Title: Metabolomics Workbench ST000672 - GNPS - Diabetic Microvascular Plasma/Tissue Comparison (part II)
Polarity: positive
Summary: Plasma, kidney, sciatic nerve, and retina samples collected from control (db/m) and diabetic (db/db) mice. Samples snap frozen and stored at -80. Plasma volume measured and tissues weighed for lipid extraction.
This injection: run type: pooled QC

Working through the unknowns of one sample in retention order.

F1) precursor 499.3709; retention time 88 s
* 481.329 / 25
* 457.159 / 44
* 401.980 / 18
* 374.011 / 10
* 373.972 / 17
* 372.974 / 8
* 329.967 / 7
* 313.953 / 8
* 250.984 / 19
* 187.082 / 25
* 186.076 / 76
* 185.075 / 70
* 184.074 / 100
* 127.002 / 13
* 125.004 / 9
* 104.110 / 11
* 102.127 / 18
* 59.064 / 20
Low-mass fragments fit 102.127 C6H16N+.

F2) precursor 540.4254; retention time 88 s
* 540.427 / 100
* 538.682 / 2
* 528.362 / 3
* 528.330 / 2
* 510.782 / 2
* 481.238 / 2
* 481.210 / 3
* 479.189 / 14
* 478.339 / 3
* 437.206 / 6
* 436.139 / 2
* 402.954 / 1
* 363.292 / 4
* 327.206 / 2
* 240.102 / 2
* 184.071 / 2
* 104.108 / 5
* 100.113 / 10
Low-mass fragments fit 104.108 C5H14NO+, 100.113 C6H14N+.

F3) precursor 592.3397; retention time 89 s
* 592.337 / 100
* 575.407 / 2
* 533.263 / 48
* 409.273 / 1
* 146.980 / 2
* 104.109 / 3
Probably LPC 22:5, C30H52NO7P, as [M+Na]+. (p = 0.73).
Peaks: 533.263: C27H43NaO7P+; 592.337: precursor

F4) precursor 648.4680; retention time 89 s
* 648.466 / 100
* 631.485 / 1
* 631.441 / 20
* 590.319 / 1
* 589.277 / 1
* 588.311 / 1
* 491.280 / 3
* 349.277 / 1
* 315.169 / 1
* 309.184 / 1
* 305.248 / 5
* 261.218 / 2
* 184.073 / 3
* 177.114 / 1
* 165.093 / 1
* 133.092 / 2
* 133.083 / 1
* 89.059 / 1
Neutral losses: NH3 to 631.441. Low-mass fragments fit 165.093 C10H13O2+, 89.059 C4H9O2+.

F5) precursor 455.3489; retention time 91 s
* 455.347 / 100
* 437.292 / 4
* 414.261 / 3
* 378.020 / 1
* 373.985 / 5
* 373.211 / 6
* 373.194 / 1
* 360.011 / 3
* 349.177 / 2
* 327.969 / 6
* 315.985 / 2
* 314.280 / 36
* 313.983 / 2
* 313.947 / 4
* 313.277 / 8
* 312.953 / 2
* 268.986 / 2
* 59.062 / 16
Tentative composition C25H47N2O5+. This ion alone may not settle the call.

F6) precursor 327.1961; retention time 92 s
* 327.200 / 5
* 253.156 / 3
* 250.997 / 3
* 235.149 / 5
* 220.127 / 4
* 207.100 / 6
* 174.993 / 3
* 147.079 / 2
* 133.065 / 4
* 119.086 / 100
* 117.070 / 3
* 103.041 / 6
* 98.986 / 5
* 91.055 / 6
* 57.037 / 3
Tentative composition C21H27O3+. (p = 0.68).
Peaks: 91.055: C7H7+; 103.041: C4H7O3+; 119.086: C9H11+; 133.065: C9H9O+; 235.149: C18H19+; 327.200: precursor

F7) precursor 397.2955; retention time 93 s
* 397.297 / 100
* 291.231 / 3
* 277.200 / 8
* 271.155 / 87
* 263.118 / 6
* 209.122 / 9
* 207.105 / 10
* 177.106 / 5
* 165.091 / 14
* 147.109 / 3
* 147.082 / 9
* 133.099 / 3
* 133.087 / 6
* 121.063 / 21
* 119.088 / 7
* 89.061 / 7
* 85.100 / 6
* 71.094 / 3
[M+H]+ of C23H40O5; a weak lead is CCCCCCC(C)(C)c1ccc(OCCOCCOCCOCCO)cc1 or something close to it. A better scan would help confirm this. (p = 0.50).
Peaks: 147.082: C10H11O+; 271.155: C14H23O5+; 397.297: precursor
Chance of each structure for C23H40O5 [M+H]+: CCCCCCC(C)(C)c1ccc(OCCOCCOCCOCCO)cc1, p=0.34; CCCC(C)(CC(C)C)c1ccc(OCCOCCOCCOCCO)cc1, p=0.05; CCC(C)CCC(CC)c1ccc(OCCOCCOCCOCCO)cc1, p=0.04; other, p=0.57

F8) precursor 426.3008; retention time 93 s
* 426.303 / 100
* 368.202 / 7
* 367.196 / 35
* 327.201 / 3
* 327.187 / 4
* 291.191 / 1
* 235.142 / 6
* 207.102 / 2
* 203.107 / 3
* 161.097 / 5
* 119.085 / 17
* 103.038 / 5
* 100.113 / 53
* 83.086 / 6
Tentative composition C27H40NO3+. (p = 0.85).
Peaks: 83.086: C6H11+; 100.113: C6H14N+; 103.038: C4H7O3+; 119.085: C9H11+; 161.097: C11H13O+; 203.107: C13H15O2+; 207.102: C12H15O3+; 426.303: precursor

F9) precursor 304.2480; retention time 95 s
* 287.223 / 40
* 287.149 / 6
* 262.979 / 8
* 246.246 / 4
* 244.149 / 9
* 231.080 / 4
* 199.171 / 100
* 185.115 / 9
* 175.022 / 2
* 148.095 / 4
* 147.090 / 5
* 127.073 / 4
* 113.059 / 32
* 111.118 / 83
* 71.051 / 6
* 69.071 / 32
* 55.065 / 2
[M+NH4]+ of C16H30O4, probably 2,2,4-Trimethyl-1,3-pentadienol diisobutyrate, CC(C)C(=O)OCC(C)(C)C(OC(=O)C(C)C)C(C)C. (p = 0.87).
Peaks: 69.071: C5H9+; 111.118: C8H15+; 113.059: C6H9O2+; 199.171: C12H23O2+; 287.223: C16H31O4+
Chance of each structure for C16H30O4 [M+NH4]+: 2,2,4-Trimethyl-1,3-pentadienol diisobutyrate, CC(C)C(=O)OCC(C)(C)C(OC(=O)C(C)C)C(C)C, p=0.87; other, p=0.13

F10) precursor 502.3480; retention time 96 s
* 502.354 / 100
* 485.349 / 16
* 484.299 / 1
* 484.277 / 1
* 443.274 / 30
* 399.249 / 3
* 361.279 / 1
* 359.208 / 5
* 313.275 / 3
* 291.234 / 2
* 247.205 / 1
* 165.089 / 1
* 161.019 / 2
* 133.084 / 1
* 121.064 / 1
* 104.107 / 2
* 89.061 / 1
Neutral losses: C3H9N to 443.274. Low-mass fragments fit 104.107 C5H14NO+.

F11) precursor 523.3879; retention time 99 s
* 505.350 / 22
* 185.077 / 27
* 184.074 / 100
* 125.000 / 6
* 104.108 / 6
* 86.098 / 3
Formula candidates: C26H56N2O6P+, score 0.21. Low-mass fragments fit 104.108 C5H14NO+.

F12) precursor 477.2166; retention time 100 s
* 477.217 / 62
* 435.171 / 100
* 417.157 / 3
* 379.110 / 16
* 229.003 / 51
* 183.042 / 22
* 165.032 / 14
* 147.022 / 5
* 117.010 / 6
Tentative composition C22H39O7P2+. (p = 0.74).
Peaks: 147.022: C5H8O3P+; 165.032: C5H10O4P+; 229.003: C5H11O6P2+; 379.110: C15H25O7P2+; 435.171: C19H33O7P2+; 477.217: precursor

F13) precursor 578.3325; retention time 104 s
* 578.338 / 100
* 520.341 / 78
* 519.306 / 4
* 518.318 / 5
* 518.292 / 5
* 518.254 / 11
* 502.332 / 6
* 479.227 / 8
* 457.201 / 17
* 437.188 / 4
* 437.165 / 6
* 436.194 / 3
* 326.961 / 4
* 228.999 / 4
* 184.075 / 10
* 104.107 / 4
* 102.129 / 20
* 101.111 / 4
Low-mass fragments fit 104.107 C5H14NO+, 102.129 C6H16N+.

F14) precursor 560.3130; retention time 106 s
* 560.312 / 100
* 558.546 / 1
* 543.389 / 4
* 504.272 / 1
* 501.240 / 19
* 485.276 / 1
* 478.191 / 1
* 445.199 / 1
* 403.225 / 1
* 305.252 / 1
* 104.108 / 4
Probably LPC 18:1, C26H52NO7P, as [M+K]+. (p = 0.73).
Peaks: 104.108: C5H14NO+; 501.240: C23H43KO7P+; 560.312: precursor

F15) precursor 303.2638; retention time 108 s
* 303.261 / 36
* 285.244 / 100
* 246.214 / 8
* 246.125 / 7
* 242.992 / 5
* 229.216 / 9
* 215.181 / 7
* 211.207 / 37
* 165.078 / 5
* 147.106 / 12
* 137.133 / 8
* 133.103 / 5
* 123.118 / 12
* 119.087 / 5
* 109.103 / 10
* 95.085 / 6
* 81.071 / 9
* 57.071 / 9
Low-mass fragments fit 81.071 C6H9+, 57.071 C4H9+.

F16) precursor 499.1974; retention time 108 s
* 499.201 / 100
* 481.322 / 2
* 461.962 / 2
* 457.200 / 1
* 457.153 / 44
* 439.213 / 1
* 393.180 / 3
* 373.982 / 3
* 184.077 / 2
Tentative composition C22H38NaO7P2+. This ion alone may not settle the call. (p = 0.53).
Peaks: 457.153: C19H32NaO7P2+; 499.201: precursor

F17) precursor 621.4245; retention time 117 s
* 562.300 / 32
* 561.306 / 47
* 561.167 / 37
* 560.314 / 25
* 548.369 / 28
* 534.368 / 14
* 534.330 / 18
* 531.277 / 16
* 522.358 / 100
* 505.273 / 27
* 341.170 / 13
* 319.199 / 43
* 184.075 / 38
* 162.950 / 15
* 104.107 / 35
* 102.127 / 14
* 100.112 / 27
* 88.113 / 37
Tentative composition C31H62N2O8P+. This ion alone may not settle the call.

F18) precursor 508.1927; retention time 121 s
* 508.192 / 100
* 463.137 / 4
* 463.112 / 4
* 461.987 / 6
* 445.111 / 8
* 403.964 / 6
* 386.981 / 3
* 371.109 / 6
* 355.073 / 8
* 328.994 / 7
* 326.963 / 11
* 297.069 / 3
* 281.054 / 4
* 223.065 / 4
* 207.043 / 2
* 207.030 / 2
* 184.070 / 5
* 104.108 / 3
Neutral losses: C2H7N to 463.137. Low-mass fragments fit 104.108 C5H14NO+.

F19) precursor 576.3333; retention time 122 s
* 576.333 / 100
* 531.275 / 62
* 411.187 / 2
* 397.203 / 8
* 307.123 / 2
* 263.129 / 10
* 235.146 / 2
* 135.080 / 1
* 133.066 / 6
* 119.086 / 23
Neutral losses: C2H7N to 531.275. Low-mass fragments fit 119.086 C9H11+.

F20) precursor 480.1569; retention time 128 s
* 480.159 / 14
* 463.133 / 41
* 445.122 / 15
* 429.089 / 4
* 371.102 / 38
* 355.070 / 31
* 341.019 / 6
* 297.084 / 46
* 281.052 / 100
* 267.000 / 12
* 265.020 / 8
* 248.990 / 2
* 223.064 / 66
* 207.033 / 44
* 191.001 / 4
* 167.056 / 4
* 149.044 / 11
Neutral losses: NH3 to 463.133, H2O + NH3 to 445.122.

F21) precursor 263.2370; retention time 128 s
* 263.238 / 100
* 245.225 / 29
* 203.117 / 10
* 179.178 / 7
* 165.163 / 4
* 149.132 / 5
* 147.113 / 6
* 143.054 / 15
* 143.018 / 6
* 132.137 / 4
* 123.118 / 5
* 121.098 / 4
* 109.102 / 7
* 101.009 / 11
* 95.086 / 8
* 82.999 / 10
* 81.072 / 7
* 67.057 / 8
Tentative composition C18H31O+. This ion alone may not settle the call.

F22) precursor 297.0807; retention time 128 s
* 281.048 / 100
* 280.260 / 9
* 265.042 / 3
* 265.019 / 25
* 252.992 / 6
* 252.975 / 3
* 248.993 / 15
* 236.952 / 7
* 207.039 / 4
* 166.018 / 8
Likely siloxane background ion. (p = 0.95)

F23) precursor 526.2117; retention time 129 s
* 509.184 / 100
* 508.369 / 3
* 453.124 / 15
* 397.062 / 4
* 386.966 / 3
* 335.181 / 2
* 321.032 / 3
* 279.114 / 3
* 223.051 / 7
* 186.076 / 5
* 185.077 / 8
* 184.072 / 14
Neutral losses: NH3 to 509.184.

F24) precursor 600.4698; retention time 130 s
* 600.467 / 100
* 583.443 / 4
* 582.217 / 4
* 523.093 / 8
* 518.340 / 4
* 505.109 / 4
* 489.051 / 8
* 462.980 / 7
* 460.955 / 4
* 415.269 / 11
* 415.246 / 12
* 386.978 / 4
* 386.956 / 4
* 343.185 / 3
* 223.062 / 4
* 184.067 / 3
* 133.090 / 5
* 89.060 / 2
Tentative composition C30H66NO10+.

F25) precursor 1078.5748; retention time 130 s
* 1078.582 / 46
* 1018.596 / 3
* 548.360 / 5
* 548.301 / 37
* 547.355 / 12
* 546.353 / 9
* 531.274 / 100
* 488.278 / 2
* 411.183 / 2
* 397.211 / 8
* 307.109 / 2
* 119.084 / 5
Tentative composition C66H80NO12+. This ion alone may not settle the call. Some main peaks are unassigned, so the spectrum may be mixed.
